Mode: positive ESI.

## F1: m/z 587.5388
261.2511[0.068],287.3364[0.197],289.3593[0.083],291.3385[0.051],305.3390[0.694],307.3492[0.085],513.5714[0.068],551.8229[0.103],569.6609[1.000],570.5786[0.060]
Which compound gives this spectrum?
Tentative composition C39H71O3+. This scan alone may not settle the call. Some main peaks are unassigned, so the spectrum may be mixed. RT = 3550 s

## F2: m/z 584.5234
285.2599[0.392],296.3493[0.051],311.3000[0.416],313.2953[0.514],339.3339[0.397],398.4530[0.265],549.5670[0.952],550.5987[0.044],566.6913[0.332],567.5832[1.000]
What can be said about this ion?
Tentative composition C35H70NO5+. Some main peaks are unassigned, so the spectrum may be mixed. RT = 3556 s

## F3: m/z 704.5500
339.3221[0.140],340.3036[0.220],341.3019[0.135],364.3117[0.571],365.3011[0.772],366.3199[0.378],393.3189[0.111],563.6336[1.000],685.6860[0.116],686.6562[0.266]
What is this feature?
Tentative composition C39H77NO7P+. What was isolated is the M+2 isotope of that ion. RT = 3558 s

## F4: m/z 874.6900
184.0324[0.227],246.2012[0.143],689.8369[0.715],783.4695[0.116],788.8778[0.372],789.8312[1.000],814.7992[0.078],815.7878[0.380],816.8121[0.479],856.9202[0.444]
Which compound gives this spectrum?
Tentative composition C56H92NO6+. Some main peaks are unassigned, so the spectrum may be mixed. RT = 3557 s

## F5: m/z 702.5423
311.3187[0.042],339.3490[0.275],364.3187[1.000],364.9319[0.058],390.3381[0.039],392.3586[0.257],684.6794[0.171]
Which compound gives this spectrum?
Likely the lipid PE 34:0 (C39H78NO8P, [M+H-H2O]+). This scan alone may not settle the call. Confidence 0.76. RT = 3550 s

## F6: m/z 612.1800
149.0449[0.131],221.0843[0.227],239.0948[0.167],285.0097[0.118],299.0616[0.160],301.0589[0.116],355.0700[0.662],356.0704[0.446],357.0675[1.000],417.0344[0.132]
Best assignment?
Likely siloxane background ion. This scan alone may not settle the call. Confidence 0.93. RT = 3555 s

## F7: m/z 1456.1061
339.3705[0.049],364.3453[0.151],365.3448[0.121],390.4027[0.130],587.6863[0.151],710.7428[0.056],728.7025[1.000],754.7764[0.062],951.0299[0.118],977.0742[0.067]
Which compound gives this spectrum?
Tentative composition C82H157N2O14P2+. This ion alone may not settle the call. Some main peaks are unassigned, so the spectrum may be mixed. RT = 3556 s

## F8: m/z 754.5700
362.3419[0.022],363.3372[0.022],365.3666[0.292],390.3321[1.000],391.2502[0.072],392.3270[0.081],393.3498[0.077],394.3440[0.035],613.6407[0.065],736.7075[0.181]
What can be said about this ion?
Tentative formulas, best first: C41H82NNaO7P+, score 0.43; C43H81NO7P+, score 0.12. RT = 3543 s

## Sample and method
Organism or sample type: Homo sapiens
Acquired on: LTQ Orbitrap Velos
This injection: time: 0 h; method: lipidomics LC-MS/MS positive mode, HSS T3 column, LTQ Orbitrap Velos; material: primary human airway epithelial cells; treatment: icMERS-CoV infection
Title: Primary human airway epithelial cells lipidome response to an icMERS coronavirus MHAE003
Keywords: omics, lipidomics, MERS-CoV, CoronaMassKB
